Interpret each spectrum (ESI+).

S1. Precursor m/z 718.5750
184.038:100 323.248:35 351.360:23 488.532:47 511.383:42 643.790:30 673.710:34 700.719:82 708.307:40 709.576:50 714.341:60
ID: Tentative composition C40H81NO7P+. This scan alone may not settle the call. Eluted at 61.7 min.

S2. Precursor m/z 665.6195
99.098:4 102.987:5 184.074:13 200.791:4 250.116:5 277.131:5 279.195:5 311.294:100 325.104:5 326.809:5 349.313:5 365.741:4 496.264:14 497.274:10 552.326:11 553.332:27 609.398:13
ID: Formula candidates: C41H81N2O4+ 0.16. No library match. Eluted at 63.1 min.

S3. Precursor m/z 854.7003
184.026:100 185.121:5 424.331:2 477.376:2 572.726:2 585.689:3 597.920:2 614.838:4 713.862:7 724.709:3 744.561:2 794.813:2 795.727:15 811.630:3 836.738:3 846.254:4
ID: Tentative composition C50H97NO7P+. This scan alone may not settle the call. Eluted at 64.6 min.

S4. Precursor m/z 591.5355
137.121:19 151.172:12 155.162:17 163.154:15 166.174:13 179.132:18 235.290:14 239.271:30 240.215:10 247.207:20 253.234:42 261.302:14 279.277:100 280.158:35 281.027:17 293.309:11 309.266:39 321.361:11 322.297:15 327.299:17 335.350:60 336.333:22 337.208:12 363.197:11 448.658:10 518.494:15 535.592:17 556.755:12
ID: The ion is C38H71O4+. This scan alone may not settle the call. Eluted at 61.2 min.

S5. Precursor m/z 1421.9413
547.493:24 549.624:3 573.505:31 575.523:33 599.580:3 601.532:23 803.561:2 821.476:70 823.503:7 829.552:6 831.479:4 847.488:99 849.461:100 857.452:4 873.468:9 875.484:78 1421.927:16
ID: Tentative composition C77H140NaO17P2+. This ion alone may not settle the call. Some main peaks are unassigned, so the spectrum may be mixed. Eluted at 63.9 min.

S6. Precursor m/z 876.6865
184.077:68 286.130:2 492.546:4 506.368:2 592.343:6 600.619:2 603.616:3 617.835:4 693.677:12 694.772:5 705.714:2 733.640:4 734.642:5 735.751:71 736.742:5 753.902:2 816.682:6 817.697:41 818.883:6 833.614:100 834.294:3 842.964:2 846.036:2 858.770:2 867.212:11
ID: Tentative composition C52H95NO7P+. Some main peaks are unassigned, so the spectrum may be mixed. Eluted at 63.6 min.

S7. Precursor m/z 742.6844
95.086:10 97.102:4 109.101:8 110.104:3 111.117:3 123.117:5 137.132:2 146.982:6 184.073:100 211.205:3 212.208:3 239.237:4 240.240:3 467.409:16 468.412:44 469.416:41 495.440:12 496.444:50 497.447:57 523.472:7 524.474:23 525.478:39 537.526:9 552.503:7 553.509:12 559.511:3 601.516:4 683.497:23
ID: Fragments with one fitting formula: 123.117 C9H15+, 109.101 C8H13+, 95.086 C7H11+. No confident formula. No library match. Eluted at 67.8 min.

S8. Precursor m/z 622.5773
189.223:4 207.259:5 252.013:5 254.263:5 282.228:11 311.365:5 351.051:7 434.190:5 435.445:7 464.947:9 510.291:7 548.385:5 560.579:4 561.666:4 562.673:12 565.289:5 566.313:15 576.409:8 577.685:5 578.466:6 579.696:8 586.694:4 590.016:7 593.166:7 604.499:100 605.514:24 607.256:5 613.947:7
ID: Tentative composition C39H76NO4+. This ion alone may not settle the call. Eluted at 62.7 min.

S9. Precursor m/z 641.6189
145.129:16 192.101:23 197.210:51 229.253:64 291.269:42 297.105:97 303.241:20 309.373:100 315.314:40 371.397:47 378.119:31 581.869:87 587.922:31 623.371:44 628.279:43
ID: Tentative composition C39H81N2O4+. This ion alone may not settle the call. Eluted at 64.4 min.

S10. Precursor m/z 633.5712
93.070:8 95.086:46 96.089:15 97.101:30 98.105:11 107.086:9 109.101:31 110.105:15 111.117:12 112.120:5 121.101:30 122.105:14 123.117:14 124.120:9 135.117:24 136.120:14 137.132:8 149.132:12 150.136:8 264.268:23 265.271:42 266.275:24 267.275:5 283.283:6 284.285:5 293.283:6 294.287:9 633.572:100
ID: Fragments with one fitting formula: 149.132 C11H17+, 137.132 C10H17+, 135.117 C10H15+, 123.117 C9H15+, 121.101 C9H13+, 111.117 C8H15+, 109.101 C8H13+, 107.086 C8H11+, 97.101 C7H13+, 95.086 C7H11+, 93.070 C7H9+. No confident formula. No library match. Eluted at 62.7 min.

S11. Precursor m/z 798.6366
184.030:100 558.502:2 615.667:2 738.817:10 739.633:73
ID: Tentative composition C46H89NO7P+. Eluted at 60.1 min.

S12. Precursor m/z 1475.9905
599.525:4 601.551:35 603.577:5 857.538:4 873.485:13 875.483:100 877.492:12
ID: Tentative composition C81H146NaO17P2+. This scan alone may not settle the call. Some main peaks are unassigned, so the spectrum may be mixed. Eluted at 65.5 min.

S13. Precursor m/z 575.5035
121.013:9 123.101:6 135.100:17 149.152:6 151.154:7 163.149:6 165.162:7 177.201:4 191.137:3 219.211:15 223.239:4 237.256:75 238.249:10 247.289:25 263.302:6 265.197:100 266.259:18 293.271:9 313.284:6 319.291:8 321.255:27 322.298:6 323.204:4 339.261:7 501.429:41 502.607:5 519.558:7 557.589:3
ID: Tentative composition C37H67O4+. Eluted at 65.8 min.

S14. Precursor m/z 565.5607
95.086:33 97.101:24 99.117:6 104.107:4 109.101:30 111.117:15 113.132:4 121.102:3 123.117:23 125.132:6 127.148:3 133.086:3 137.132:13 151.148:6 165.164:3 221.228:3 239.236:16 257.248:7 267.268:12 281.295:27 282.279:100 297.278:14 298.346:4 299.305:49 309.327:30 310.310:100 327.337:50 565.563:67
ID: Fragments with one fitting formula: 151.148 C11H19+, 137.132 C10H17+, 125.132 C9H17+, 123.117 C9H15+, 111.117 C8H15+, 109.101 C8H13+, 99.117 C7H15+, 97.101 C7H13+, 95.086 C7H11+. No confident formula. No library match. Eluted at 65.4 min.

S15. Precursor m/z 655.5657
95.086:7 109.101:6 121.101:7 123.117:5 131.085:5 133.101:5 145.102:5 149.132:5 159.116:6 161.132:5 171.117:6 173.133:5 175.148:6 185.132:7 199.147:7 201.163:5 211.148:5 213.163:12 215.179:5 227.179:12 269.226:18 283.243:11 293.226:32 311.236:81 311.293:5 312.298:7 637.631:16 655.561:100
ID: Formula candidates: C43H75O4+ 0.72. The first would be C43H74O4 as [M+H]+. Under C43H75O4+: fragments: 311.236 C22H31O+, 293.226 C22H29+, 283.243 C21H31+, 269.226 C20H29+, 227.179 C17H23+, 215.179 C16H23+, 213.163 C16H21+, 211.148 C16H19+, 201.163 C15H21+, 185.132 C14H17+, 175.148 C13H19+, 173.133 C13H17+, 171.117 C13H15+, 161.132 C12H17+, 159.116 C12H15+, 149.132 C11H17+, 145.102 C11H13+, 133.101 C10H13+, 131.085 C10H11+, 123.117 C9H15+, 121.101 C9H13+, 109.101 C8H13+, 95.086 C7H11+. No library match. Eluted at 62.5 min.

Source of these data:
Organism or sample type: Homo sapiens
Mass spectrometer: LTQ Orbitrap Velos
Sample: method: lipidomics LC-MS/MS, positive mode, C18 column, LTQ Orbitrap Velos; material: cultured lung cells, lipid extract; treatment: mock infection; time: 36 h; strain: Calu-3; extract: MPLEx chloroform/methanol, organic phase (lipids)
Study: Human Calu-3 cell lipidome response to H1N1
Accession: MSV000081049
